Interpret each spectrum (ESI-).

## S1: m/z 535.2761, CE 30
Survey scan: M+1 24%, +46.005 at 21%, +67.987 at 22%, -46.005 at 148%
dominant [> 30 %]: m/z 59.014 [C2H3O2-]	78.921	97.065 [C6H9O-]	113.061 [C6H9O2-]	358.848	405.672
Interpretation: Tentative composition C25H43O12-. This ion alone may not settle the call. It comes off at 551 s.

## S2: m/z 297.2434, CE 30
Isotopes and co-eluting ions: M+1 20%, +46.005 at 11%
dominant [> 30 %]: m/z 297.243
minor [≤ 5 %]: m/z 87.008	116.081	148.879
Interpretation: Ion formula C18H33O3-; adduct and structure open. A better scan would help confirm this. It comes off at 551 s.

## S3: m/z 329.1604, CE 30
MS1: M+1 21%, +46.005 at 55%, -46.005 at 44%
dominant [> 30 %]: m/z 59.014 [C2H3O2-]	87.009 [C3H3O3-]	143.071 [C7H11O3-]	329.161 [precursor]
intermediate [5–30 %]: m/z 75.958	239.141
Interpretation: Tentative composition C16H25O7-. A better scan would help confirm this. It comes off at 550 s.

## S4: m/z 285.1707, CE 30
dominant [> 30 %]: m/z 59.014 [C2H3O2-]	87.009 [C3H3O3-]	285.171 [precursor]
intermediate [5–30 %]: m/z 255.944
Interpretation: Tentative composition C15H25O5-. The spectrum may be mixed. It comes off at 550 s.

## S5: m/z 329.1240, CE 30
dominant [> 30 %]: m/z 59.014 [C2H3O2-]	87.009 [C3H3O3-]
intermediate [5–30 %]: m/z 57.034 [C3H5O-]	131.146	143.072 [C7H11O3-]
Interpretation: Tentative composition C15H21O8-. A better scan would help confirm this. The spectrum may be mixed. It comes off at 549 s.

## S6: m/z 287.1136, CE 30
dominant [> 30 %]: m/z 59.014 [C2H3O2-]
intermediate [5–30 %]: m/z 57.034 [C3H5O-]	58.051	91.896	227.974	287.112 [precursor]
Interpretation: Tentative composition C13H19O7-. The spectrum may be mixed. It comes off at 550 s.

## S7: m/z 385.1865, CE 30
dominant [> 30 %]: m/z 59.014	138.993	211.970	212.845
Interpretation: Tentative composition C19H29O8-. A better scan would help confirm this. Much of the strong signal is not assigned to this ion. The spectrum may be mixed. It comes off at 551 s.

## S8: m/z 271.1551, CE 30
dominant [> 30 %]: m/z 59.014 [C2H3O2-]	87.009 [C3H3O3-]	97.066 [C6H9O-]	183.105	271.155 [precursor]
Interpretation: Tentative composition C14H23O5-. The spectrum may be mixed. It comes off at 551 s.

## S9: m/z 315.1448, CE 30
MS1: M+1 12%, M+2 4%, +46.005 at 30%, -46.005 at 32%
dominant [> 30 %]: m/z 59.014 [C2H3O2-]	315.145 [precursor]
intermediate [5–30 %]: m/z 85.002	87.009 [C3H3O3-]	309.265
Interpretation: Tentative composition C15H23O7-. A better scan would help confirm this. It comes off at 552 s.

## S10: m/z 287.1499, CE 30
dominant [> 30 %]: m/z 59.014 [C2H3O2-]
intermediate [5–30 %]: m/z 185.963	203.974	227.974
minor [≤ 5 %]: m/z 87.009 [C3H3O3-]	99.956	118.971
Interpretation: Tentative composition C14H23O6-. The spectrum may be mixed. It comes off at 549 s.

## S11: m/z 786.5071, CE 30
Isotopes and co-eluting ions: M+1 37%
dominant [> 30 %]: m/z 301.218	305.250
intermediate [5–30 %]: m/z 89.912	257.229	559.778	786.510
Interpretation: Tentatively the lipid PE 40:8 (C45H74NO8P, [M-H]-). It comes off at 552 s.

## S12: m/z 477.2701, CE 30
dominant [> 30 %]: m/z 59.014 [C2H3O2-]
intermediate [5–30 %]: m/z 55.014	57.035 [C3H5O-]	71.966	97.066 [C6H9O-]	187.150	323.178	455.760
Interpretation: Tentative composition C23H41O10-. This ion alone may not settle the call. The spectrum may be mixed. It comes off at 551 s.

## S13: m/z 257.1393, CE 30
dominant [> 30 %]: m/z 59.014 [C2H3O2-]	87.009 [C3H3O3-]	153.092 [C9H13O2-]	257.139 [precursor]
intermediate [5–30 %]: m/z 51.927	59.966	119.007
Interpretation: Tentative composition C13H21O5-. The spectrum may be mixed. It comes off at 550 s.

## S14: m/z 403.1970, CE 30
dominant [> 30 %]: m/z 59.014 [C2H3O2-]
intermediate [5–30 %]: m/z 77.093	99.046 [C5H7O2-]	113.061 [C6H9O2-]	144.113	176.914	344.178	383.695
Interpretation: Ion formula C19H31O9-; adduct and structure open. A better scan would help confirm this. The spectrum may be mixed. It comes off at 552 s.

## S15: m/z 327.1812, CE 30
dominant [> 30 %]: m/z 59.014 [C2H3O2-]	87.009 [C3H3O3-]	173.809	194.924
Interpretation: Tentative composition C17H27O6-. The spectrum may be mixed. It comes off at 551 s.

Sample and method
Instrument: Thermo Orbitrap ID-X Tribrid
Preparation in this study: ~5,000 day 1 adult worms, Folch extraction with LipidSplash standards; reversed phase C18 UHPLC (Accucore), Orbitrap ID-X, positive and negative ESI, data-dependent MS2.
Method: negative mode lipidomics, C18
Run type: pooled QC
Sample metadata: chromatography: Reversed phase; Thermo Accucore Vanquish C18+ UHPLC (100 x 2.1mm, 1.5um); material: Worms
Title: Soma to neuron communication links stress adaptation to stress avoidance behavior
